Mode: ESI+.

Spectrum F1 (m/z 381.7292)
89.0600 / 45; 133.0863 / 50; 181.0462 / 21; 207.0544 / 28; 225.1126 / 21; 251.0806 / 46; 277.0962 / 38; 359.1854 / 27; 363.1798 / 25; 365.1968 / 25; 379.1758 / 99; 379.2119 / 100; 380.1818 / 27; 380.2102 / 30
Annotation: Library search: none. No formula scored well. Fragments with one fitting formula: 89.0600 C4H9O2+. RT 216 s.

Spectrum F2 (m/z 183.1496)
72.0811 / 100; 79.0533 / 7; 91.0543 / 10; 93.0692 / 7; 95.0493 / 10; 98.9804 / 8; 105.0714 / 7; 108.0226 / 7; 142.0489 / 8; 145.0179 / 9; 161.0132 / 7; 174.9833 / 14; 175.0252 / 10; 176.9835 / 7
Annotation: Ion formula probably C10H19N2O+. RT 217 s.
Assigned peaks: 72.0811: C4H10N+ loss of C6H9NO; 79.0533: C6H7+ loss of C4H12N2O; 91.0543: C7H7+ loss of C3H12N2O; 93.0692: C7H9+ loss of C3H10N2O; 95.0493: C6H7O+ loss of C4H12N2; 105.0714: C8H9+ loss of C2H10N2O

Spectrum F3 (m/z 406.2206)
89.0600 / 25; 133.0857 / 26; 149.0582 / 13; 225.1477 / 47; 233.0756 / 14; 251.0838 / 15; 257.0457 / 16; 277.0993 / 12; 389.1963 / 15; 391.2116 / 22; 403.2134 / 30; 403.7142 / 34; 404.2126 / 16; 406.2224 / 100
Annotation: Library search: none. No formula scored well. Losses from the precursor: NH3 to 389.1963. Fragments with one fitting formula: 89.0600 C4H9O2+. RT 219 s.

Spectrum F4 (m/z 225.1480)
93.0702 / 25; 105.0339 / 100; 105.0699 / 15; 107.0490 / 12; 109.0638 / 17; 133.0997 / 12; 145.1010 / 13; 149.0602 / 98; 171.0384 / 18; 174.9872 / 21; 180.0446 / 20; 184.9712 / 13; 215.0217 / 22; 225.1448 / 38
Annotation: Ion formula probably C13H21O3+. RT 219 s.
Assigned peaks: 93.0702: C7H9+ loss of C6H12O3; 105.0339: C7H5O+ loss of C6H16O2; 105.0699: C8H9+ loss of C5H12O3; 107.0490: C7H7O+ loss of C6H14O2; 109.0638: C7H9O+ loss of C6H12O2; 133.0997: C10H13+ loss of C3H8O3; 145.1010: C11H13+ loss of C2H8O3

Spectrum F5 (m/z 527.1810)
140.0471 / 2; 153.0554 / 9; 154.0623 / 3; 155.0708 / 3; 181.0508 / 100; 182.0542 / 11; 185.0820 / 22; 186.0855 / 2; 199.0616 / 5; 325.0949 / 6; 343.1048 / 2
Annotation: [M+H]+ of C24H30O13; a weak lead is COc1cc(C(=O)OCC2OC(Oc3cc(OC)c(OC)c(OC)c3)C(O)C(O)C2O)cc(OC)c1O or something close to it. Class: Tannins. RT 222 s.
Possible structures for C24H30O13 [M+H]+ (probability): COc1cc(C(=O)OCC2OC(Oc3cc(OC)c(OC)c(OC)c3)C(O)C(O)C2O)cc(OC)c1O 0.12; COc1cc(OC)c(OC2OC(COC(=O)c3cc(OC)c(O)c(OC)c3)C(O)C(O)C2O)c(OC)c1 (in silico) 0.04; none of these 0.84
Assigned peaks: 153.0554: C8H9O3+; 181.0508: C9H9O4+; 185.0820: C9H13O4+; 199.0616: C9H11O5+; 325.0949: C15H17O8+

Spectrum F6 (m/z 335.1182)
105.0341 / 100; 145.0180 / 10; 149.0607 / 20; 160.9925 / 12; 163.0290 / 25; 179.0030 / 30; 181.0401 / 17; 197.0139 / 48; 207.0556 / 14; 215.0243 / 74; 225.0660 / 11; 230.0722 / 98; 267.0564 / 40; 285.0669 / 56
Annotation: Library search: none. Tentative formulas, best first: C15H19N4O3S+ (score 0.35, explains 95%). Losses from the precursor: C5H8 to 267.0564. RT 224 s.

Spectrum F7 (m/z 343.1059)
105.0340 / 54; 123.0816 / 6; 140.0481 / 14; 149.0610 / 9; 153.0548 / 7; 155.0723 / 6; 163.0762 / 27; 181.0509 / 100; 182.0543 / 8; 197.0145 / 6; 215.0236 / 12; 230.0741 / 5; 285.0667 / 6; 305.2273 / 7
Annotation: [M+H-H2O]+ of C15H20O10; a weak lead is COc1cc(C(=O)OCC2OC(O)C(O)C(O)C2O)cc(OC)c1O or something close to it. RT 224 s.
Possible structures for C15H20O10 [M+H-H2O]+ (probability): COc1cc(C(=O)OCC2OC(O)C(O)C(O)C2O)cc(OC)c1O 0.29; Benzoic acid + 1O, 2MeO, O-Hex, COc1cc(C(=O)OC2OC(CO)C(O)C(O)C2O)cc(OC)c1O 0.08; COc1cc(C(=O)OC2C(O)OC(CO)C(O)C2O)cc(OC)c1O 0.05; COc1cc(C(=O)OC2C(O)C(O)OC(CO)C2O)cc(OC)c1O (in silico) 0.04; none of these 0.54
Assigned peaks: 105.0340: C7H5O+; 123.0816: C8H11O+; 149.0610: C9H9O2+ loss of C6H10O7; 153.0548: C8H9O3+ loss of C7H10O6; 155.0723: C8H11O3+ loss of C7H8O6; 163.0762: C10H11O2+ loss of C5H8O7; 181.0509: C9H9O4+ loss of C6H10O5

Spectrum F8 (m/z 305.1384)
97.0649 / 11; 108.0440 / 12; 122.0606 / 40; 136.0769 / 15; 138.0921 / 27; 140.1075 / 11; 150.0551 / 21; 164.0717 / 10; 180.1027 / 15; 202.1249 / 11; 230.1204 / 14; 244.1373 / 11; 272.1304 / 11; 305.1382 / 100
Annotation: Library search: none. No formula scored well. RT 228 s.

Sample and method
Species: Homo sapiens
Acquired on: impact
Study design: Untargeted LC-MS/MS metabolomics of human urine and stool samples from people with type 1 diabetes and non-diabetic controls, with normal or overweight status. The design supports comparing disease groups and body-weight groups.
Material: Urine
Method: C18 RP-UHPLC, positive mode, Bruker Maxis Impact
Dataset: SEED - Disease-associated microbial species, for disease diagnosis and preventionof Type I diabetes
